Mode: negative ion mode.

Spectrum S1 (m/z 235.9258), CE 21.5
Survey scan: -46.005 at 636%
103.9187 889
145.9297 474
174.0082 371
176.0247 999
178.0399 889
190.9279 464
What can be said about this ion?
Likely inorganic or metal-containing ion. A better scan would help confirm this. Estimated probability 0.78. Eluted at 137 s.

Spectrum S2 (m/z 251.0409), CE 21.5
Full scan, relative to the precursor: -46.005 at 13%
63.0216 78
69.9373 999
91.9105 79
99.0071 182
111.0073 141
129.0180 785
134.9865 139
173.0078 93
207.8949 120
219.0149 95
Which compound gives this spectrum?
The ion is C8H11O9-. Eluted at 138 s.

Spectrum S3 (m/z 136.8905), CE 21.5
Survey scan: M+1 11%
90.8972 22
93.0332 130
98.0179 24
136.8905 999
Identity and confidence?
Likely inorganic or metal-containing ion. A better scan would help confirm this. Estimated probability 0.78. Eluted at 138 s.

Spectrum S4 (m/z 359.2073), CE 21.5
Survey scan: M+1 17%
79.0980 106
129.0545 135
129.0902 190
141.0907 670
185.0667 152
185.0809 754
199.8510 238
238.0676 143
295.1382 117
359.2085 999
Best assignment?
Best ion formula, uncertain: C18H31O7-. Eluted at 138 s.

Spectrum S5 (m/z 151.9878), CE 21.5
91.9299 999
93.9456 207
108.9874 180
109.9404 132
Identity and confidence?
Likely inorganic or metal-containing ion. Estimated probability 0.80. Eluted at 138 s.

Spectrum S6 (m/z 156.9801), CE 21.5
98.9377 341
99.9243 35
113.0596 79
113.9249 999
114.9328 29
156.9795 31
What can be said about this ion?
Likely inorganic or metal-containing ion. Estimated probability 0.80. Eluted at 139 s.

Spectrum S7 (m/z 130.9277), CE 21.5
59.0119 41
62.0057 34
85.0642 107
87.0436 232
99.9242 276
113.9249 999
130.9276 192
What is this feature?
Likely inorganic or metal-containing ion. Estimated probability 0.80. Eluted at 139 s.

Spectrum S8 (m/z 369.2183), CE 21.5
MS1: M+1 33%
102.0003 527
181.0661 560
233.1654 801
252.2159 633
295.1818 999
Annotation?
Best ion formula, uncertain: C22H29N2O3-. A better scan would help confirm this. Estimated probability 0.87. Eluted at 139 s.
Peak formulas, by exact mass: 181.0661 C13H9O-; 233.1654 C14H21N2O-; 295.1818 C19H23N2O-

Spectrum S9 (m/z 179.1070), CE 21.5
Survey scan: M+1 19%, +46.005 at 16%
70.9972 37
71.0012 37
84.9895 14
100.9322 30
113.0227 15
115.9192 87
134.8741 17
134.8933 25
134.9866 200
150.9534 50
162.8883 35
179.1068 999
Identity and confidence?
Likely inorganic or metal-containing ion. Estimated probability 0.80. Eluted at 139 s.

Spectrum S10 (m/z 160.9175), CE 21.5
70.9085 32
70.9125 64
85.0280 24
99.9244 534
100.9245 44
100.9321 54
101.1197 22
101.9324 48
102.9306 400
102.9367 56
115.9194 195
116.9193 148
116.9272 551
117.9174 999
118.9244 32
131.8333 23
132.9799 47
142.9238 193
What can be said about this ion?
Likely inorganic or metal-containing ion. Estimated probability 0.80. The spectrum may be mixed. Eluted at 139 s.

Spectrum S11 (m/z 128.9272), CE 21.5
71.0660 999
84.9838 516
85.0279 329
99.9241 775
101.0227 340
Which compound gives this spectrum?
Likely inorganic or metal-containing ion. A better scan would help confirm this. Estimated probability 0.78. The spectrum may be mixed. Eluted at 140 s.

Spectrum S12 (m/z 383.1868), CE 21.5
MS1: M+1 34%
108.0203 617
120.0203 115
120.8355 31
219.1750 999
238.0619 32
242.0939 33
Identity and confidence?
Best ion formula, uncertain: C23H27O5-. Estimated probability 0.78. Eluted at 140 s.
Peak formulas, by exact mass: 219.1750 C15H23O-

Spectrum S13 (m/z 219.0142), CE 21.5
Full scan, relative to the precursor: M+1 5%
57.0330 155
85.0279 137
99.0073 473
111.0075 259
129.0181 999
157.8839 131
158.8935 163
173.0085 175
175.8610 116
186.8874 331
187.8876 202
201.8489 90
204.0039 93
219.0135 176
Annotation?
Best ion formula, uncertain: C7H7O8-. Eluted at 140 s.

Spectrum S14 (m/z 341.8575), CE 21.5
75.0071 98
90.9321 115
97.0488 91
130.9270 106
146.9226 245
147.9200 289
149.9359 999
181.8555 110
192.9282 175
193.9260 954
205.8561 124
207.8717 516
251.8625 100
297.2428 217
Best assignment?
Likely inorganic or metal-containing ion. Estimated probability 0.80. Eluted at 140 s.

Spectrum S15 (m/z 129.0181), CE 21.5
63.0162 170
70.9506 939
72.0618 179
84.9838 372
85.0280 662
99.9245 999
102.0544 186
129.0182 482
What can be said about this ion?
Likely inorganic or metal-containing ion. Estimated probability 0.80. The spectrum may be mixed. Eluted at 141 s.

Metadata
Source: Solanum lycopersicum
Mass spectrometer: Thermo Q Exactive Plus Orbitrap
Preparation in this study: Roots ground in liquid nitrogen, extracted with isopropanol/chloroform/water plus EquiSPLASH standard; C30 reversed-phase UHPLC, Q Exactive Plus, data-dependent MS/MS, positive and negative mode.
Treatment: hypoxia (48 h waterlogging)
Material: roots
Strain: Moneymaker
Extract: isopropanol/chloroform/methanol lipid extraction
Method: C30 reversed phase, negative mode
Project: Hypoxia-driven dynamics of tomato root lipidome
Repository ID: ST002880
